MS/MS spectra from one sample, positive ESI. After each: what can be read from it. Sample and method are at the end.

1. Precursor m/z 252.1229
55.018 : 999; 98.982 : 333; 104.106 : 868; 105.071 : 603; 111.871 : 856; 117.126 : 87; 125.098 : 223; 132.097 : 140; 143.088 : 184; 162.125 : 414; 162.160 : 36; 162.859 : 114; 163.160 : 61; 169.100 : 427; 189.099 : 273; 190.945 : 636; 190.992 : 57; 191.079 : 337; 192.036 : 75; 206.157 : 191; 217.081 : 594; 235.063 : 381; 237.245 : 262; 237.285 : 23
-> Ion C13H18NO4+, likely [M+H]+ of C13H17NO4; structure open. Some main peaks are unassigned, so the spectrum may be mixed.

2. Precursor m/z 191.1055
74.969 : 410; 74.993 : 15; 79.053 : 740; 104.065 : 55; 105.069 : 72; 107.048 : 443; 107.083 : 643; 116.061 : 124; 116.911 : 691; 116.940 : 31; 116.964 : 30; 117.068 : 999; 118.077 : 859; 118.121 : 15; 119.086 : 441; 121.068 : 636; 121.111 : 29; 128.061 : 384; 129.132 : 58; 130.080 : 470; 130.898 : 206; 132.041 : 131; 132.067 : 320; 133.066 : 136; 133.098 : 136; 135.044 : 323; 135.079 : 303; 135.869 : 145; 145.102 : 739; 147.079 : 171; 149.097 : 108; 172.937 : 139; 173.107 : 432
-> By mass alone: 119.086 C9H11+.

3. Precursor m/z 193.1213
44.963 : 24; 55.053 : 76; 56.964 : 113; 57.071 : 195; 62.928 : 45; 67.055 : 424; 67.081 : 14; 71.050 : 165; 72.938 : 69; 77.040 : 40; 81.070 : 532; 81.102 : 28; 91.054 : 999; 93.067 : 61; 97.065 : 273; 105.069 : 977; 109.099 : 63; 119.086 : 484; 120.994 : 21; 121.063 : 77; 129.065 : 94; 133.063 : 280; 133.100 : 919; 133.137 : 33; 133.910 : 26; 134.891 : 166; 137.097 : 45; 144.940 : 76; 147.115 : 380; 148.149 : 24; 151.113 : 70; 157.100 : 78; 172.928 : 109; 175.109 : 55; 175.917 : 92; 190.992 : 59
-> Mass differences fit CH2O2 to 147.115, C2H4O2 to 133.100. By mass alone: 91.054 C7H7+, 81.070 C6H9+. Commonly read as 91.054 (benzyl or tropylium), though other structures fit.

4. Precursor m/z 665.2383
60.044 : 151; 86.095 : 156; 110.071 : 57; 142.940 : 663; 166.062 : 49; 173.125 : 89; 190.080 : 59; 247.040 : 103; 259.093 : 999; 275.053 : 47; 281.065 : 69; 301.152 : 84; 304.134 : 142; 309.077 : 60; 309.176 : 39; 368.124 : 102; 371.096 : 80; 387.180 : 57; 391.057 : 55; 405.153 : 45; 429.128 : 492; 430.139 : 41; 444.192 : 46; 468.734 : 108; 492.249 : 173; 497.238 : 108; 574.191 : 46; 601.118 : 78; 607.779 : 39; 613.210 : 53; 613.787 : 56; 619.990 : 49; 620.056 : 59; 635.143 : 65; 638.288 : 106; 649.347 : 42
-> By mass alone: 110.071 C5H8N3+, 60.044 C2H6NO+.

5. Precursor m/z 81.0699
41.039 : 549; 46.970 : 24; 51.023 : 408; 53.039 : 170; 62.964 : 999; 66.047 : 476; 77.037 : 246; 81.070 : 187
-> Best ion formula, uncertain: C6H9+. May be an in-source fragment. Confidence 0.87.
Assigned peaks: 81.070: C6H9+ precursor; 53.039: C4H5+ (loss of C2H4); 51.023: C4H3+ (loss of C2H6); 41.039: C3H5+ (loss of C3H4)

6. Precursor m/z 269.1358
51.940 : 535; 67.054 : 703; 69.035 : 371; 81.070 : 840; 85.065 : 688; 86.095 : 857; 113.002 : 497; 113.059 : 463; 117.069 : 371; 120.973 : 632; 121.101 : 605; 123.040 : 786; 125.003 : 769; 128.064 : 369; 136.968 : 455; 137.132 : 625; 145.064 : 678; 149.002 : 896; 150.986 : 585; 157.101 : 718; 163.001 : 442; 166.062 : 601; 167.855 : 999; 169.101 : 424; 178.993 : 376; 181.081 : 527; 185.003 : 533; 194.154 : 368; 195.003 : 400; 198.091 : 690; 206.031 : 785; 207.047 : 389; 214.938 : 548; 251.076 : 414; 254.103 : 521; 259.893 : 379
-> By mass alone: 169.101 C13H13+, 113.059 C6H9O2+, 67.054 C5H7+.

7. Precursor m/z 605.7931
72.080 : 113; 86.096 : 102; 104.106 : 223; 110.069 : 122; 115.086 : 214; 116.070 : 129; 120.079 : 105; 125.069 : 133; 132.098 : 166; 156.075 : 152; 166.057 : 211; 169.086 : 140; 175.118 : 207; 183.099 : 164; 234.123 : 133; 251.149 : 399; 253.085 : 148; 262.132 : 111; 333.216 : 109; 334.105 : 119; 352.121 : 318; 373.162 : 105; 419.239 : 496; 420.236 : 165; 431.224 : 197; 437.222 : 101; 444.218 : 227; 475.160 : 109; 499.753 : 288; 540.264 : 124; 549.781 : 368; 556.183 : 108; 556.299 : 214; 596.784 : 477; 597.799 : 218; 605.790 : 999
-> By mass alone: 116.070 C5H10NO2+, 115.086 C5H11N2O+.

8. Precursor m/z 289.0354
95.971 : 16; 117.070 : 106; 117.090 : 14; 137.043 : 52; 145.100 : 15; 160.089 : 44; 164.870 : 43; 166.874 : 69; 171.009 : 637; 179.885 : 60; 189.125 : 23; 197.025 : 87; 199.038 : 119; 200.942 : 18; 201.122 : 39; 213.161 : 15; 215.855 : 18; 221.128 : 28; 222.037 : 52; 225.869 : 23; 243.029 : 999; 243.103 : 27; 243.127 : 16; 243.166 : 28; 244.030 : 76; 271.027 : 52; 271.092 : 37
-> Mass differences fit CH2O2 to 243.029. By mass alone: 117.070 C9H9+.

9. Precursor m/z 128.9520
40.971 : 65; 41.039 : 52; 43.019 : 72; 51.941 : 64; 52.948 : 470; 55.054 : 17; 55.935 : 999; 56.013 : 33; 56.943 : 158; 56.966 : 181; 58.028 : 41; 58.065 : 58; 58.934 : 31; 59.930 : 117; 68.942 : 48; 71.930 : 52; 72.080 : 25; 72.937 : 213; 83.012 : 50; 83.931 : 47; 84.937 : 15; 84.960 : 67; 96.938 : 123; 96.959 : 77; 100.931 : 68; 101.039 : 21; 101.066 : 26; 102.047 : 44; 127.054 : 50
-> Reads as inorganic or metal-containing ion. Confidence 0.80.

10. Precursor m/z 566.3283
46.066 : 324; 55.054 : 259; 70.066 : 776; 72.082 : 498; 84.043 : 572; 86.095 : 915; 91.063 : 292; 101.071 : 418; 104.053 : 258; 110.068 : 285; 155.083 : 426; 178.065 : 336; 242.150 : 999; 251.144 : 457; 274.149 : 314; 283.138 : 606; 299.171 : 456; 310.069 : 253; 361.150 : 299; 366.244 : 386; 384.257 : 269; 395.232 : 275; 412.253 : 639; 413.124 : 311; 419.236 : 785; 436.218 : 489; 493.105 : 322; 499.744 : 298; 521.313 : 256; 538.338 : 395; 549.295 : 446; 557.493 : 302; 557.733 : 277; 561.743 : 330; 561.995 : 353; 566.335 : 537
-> By mass alone: 101.071 C4H9N2O+, 55.054 C4H7+.

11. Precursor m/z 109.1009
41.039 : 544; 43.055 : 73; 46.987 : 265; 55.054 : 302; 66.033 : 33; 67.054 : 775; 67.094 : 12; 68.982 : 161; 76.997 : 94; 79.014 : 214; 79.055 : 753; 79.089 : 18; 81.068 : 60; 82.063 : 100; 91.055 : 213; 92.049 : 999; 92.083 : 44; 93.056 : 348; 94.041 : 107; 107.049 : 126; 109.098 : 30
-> Best ion formula, uncertain: C8H13+. This spectrum alone may not be enough to confirm it.

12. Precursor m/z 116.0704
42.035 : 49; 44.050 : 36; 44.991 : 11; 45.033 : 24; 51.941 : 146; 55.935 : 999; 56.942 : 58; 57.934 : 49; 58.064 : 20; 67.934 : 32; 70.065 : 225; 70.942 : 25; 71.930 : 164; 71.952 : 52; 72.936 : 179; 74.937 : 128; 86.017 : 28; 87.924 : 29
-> The ion is C5H10NO2+. Some main peaks are unassigned, so the spectrum may be mixed.

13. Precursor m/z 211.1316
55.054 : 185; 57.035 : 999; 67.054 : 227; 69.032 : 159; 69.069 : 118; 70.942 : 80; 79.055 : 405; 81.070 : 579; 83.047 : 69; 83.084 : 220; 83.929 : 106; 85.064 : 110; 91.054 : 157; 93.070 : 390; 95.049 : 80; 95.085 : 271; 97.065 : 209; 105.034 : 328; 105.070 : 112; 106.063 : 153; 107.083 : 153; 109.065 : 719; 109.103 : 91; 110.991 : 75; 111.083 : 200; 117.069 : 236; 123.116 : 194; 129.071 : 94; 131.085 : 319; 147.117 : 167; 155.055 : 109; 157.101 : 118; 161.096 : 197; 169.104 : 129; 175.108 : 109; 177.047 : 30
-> By mass alone: 147.117 C11H15+, 109.065 C7H9O+, 105.070 C8H9+, 95.049 C6H7O+, 93.070 C7H9+, 91.054 C7H7+, 81.070 C6H9+, 67.054 C5H7+, 55.054 C4H7+. Commonly read as 91.054 (benzyl or tropylium), though other structures fit.

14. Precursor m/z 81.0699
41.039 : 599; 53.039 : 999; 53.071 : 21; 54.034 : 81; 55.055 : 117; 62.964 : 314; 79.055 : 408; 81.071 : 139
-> Best ion formula, uncertain: C6H9+. Confidence 0.73.
Assigned peaks: 55.055: C4H7+ (loss of C2H2); 53.039: C4H5+ (loss of C2H4); 41.039: C3H5+ (loss of C3H4)

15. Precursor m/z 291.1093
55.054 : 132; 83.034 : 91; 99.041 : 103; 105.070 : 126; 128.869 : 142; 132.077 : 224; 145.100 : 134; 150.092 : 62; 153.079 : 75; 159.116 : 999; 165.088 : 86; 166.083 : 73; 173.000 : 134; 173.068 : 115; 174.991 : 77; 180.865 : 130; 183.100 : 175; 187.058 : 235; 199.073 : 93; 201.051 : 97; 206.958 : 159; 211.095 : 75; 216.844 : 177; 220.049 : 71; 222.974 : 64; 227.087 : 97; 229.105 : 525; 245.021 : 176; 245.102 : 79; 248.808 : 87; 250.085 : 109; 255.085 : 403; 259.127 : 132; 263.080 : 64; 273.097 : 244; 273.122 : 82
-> By mass alone: 105.070 C8H9+, 55.054 C4H7+.

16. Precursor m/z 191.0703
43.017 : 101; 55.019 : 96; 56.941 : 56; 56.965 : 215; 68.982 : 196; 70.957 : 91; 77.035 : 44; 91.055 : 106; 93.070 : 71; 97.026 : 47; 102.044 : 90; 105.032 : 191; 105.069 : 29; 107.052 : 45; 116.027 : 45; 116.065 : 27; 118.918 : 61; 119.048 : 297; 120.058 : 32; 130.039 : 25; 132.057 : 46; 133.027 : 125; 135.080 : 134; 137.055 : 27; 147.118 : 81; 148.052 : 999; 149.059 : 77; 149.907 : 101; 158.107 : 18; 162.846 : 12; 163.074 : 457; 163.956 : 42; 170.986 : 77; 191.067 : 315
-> Ion C11H11O3+, likely [M+H]+ of C11H10O3; structure open. Confidence 0.89.
Assigned peaks: 163.074: C10H11O2+ (loss of CO); 148.052: C9H8O2+•; 135.080: C9H11O+ (loss of C2O2); 93.070: C7H9+ (loss of C4H2O3); 43.017: C2H3O+ (loss of C9H8O2)
Possible structures (probability): 3,4-Dimethoxycinnamic acid, COc1ccc(C=CC(=O)O)cc1OC as [M+H-H2O]+, p=0.07; 7-methoxy-5-methyl-1-benzofuran-4-carbaldehyde, COc1cc(C)c(C=O)c2ccoc12 as [M+H]+, p=0.05; 7-methoxy-2-methyl-1-benzofuran-5-carbaldehyde, COc1cc(C=O)cc2cc(C)oc12 as [M+H]+, p=0.04; something else, p=0.84

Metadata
Species: Homo sapiens
Mass spectrometer: 6545 Q-TOF LC/MS
Project: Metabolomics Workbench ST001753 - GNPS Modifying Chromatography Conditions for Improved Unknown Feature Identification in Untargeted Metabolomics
